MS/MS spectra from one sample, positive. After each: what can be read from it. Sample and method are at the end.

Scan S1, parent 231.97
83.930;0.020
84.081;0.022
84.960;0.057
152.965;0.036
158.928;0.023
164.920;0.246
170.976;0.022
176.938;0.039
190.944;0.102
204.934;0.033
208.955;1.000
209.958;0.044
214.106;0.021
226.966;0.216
Reads as inorganic or metal-containing ion. Estimated probability 0.80. RT = 36 s

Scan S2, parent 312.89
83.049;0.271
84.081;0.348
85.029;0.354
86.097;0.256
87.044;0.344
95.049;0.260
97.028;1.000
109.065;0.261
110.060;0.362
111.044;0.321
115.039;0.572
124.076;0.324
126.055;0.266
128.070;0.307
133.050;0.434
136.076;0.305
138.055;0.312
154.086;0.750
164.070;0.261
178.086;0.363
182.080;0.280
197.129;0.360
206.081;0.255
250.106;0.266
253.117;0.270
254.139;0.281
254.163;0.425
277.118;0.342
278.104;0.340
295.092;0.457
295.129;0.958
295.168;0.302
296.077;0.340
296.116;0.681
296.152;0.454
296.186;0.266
By mass alone: 87.044 C4H7O2+, 86.097 C5H12N+, 85.029 C4H5O2+, 84.081 C5H10N+. Possible markers: 86.097 (leucine or isoleucine immonium), 84.081 (lysine or pipecolate immonium). RT = 37 s

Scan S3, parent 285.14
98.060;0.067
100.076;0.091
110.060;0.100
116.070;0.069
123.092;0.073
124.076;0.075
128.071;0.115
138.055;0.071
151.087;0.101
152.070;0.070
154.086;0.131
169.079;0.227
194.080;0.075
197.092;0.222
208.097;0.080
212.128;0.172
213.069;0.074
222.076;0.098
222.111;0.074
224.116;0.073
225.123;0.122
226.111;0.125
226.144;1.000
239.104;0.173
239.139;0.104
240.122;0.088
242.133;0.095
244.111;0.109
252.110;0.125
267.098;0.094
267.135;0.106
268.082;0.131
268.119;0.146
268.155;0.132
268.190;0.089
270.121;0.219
By mass alone: 123.092 C7H11N2+, 116.070 C5H10NO2+. RT = 39 s

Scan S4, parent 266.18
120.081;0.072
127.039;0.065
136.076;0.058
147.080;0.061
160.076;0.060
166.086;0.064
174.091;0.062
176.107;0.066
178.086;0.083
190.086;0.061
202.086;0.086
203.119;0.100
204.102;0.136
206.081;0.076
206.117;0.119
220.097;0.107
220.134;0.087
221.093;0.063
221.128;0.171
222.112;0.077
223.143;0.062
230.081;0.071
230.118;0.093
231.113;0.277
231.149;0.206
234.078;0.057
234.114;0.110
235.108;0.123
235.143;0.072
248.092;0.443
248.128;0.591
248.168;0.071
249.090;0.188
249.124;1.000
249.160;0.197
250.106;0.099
Unknown. RT = 40 s

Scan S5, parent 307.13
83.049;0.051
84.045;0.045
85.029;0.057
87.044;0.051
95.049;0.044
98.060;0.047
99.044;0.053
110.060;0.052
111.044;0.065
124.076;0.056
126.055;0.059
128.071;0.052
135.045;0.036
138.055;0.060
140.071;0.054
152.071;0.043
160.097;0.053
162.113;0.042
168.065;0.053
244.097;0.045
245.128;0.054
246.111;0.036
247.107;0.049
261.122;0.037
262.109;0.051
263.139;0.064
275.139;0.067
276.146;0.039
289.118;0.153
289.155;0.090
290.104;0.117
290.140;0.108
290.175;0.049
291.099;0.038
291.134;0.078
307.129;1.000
By mass alone: 160.097 C7H14NO3+, 87.044 C4H7O2+, 85.029 C4H5O2+, 84.045 C4H6NO+. Possible markers: 84.045 (glutamate or glutamine fragment). RT = 40 s

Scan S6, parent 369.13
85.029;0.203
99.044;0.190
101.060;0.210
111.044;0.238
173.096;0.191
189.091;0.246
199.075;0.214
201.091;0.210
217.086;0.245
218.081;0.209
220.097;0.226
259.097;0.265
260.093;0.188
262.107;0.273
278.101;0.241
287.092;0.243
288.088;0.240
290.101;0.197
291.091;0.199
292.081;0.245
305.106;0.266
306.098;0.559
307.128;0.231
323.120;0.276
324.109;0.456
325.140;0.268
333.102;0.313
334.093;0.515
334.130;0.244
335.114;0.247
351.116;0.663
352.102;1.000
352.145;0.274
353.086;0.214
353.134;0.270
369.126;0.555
By mass alone: 85.029 C4H5O2+. RT = 42 s

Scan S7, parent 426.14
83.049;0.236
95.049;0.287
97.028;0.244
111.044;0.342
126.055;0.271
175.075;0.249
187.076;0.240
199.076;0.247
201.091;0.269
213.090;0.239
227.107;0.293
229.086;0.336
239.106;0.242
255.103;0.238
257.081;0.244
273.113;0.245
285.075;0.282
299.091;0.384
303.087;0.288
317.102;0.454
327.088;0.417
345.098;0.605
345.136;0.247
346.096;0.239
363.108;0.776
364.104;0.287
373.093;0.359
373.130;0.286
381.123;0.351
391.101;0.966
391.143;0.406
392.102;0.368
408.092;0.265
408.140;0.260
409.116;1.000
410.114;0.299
Unknown. RT = 43 s

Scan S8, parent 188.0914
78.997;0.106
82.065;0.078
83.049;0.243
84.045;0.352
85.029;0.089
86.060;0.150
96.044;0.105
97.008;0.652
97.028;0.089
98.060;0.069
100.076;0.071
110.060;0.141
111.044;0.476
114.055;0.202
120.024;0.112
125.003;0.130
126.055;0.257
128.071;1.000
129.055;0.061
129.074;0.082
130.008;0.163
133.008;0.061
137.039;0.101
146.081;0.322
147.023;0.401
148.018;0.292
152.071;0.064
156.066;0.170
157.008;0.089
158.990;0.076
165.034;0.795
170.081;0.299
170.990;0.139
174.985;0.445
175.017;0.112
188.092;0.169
By mass alone: 146.081 C6H12NO3+, 114.055 C5H8NO2+, 86.060 C4H8NO+, 85.029 C4H5O2+, 84.045 C4H6NO+, 82.065 C5H8N+. Possible markers: 84.045 (glutamate or glutamine fragment). RT = 44 s

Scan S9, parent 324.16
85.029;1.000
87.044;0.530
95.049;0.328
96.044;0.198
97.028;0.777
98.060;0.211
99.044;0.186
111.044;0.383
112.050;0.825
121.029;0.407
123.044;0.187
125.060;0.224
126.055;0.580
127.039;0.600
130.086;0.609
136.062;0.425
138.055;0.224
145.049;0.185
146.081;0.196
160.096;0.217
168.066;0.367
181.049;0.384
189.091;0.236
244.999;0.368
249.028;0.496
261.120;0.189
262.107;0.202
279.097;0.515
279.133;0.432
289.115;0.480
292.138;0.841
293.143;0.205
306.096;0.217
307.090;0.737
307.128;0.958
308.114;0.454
By mass alone: 146.081 C6H12NO3+, 87.044 C4H7O2+, 85.029 C4H5O2+. RT = 49 s

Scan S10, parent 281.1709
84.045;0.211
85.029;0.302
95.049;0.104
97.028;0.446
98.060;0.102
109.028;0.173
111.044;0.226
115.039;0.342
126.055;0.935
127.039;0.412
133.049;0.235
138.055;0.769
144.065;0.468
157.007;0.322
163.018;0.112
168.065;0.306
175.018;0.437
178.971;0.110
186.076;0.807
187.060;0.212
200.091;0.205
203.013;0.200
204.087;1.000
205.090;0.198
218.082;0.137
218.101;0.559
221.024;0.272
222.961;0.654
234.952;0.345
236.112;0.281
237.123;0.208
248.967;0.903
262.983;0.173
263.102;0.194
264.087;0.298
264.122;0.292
By mass alone: 115.039 C5H7O3+, 85.029 C4H5O2+. RT = 50 s

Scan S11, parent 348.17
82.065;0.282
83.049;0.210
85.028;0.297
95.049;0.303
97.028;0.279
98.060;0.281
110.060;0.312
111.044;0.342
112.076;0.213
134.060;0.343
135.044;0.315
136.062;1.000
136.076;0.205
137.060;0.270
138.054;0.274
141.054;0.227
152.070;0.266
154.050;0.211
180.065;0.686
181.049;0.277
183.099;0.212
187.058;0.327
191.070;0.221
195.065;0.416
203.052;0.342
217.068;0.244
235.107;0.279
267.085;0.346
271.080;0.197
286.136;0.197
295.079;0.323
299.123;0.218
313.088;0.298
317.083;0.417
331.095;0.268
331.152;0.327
By mass alone: 85.028 C4H5O2+, 82.065 C5H8N+. RT = 50 s

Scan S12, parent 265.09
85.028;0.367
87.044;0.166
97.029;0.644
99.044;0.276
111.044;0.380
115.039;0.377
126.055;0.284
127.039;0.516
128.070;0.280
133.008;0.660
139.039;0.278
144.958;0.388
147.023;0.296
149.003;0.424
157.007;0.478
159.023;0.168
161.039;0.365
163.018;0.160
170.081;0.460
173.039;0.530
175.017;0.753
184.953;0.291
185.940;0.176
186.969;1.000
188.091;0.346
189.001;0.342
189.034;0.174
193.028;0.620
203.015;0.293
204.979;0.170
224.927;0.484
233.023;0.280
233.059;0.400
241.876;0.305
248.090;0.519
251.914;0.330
By mass alone: 115.039 C5H7O3+, 87.044 C4H7O2+, 85.028 C4H5O2+. RT = 51 s

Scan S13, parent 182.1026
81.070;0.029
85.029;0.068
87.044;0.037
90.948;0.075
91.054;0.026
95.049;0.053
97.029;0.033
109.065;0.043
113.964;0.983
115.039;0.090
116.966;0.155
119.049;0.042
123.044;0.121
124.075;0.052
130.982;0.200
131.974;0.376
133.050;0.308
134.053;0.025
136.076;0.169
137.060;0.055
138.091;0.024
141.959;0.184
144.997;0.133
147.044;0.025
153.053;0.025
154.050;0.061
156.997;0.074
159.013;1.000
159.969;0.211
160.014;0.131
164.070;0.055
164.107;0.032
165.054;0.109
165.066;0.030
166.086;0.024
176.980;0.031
No annotation. RT = 54 s

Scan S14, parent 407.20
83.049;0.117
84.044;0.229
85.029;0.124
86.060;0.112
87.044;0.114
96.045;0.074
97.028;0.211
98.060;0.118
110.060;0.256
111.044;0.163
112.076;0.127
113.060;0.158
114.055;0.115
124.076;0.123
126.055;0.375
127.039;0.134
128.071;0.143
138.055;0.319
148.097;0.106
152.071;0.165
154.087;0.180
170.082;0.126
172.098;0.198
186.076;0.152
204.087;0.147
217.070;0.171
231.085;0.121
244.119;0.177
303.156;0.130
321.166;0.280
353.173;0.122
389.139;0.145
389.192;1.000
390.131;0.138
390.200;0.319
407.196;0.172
By mass alone: 148.097 C6H14NO3+, 114.055 C5H8NO2+, 87.044 C4H7O2+, 86.060 C4H8NO+, 85.029 C4H5O2+, 84.044 C4H6NO+. Possible markers: 84.044 (glutamate or glutamine fragment). RT = 54 s

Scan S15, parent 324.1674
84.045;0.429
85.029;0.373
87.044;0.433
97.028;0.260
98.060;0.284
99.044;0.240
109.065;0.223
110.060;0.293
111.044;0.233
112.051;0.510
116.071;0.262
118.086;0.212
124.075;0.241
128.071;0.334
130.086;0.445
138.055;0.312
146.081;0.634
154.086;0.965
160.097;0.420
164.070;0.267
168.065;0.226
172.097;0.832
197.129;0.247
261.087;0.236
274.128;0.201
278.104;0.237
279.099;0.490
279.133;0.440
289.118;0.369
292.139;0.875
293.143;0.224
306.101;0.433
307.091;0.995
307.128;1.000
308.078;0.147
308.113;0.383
By mass alone: 146.081 C6H12NO3+, 118.086 C5H12NO2+, 116.071 C5H10NO2+, 87.044 C4H7O2+, 85.029 C4H5O2+, 84.045 C4H6NO+. Possible markers: 84.045 (glutamate or glutamine fragment). RT = 56 s

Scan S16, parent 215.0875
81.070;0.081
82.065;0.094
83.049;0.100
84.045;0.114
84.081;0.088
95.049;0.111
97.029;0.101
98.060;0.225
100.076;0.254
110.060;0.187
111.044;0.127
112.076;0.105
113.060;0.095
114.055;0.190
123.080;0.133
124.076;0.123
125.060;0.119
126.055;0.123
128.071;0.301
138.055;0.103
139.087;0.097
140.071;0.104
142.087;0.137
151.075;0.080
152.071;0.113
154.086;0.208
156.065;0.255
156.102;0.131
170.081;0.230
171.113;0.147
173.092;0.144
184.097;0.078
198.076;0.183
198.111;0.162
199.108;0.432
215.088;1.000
No confident match or formula. RT = 58 s

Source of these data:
Source given for the study: environmental samples
Acquired on: Q Exactive
Preparation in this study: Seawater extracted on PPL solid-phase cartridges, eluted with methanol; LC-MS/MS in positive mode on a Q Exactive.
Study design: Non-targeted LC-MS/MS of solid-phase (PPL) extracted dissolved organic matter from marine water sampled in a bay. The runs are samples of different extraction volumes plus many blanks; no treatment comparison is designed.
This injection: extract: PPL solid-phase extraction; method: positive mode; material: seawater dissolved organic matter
Dataset: Marine DOM Hawaii K-Bay Survey
Tags: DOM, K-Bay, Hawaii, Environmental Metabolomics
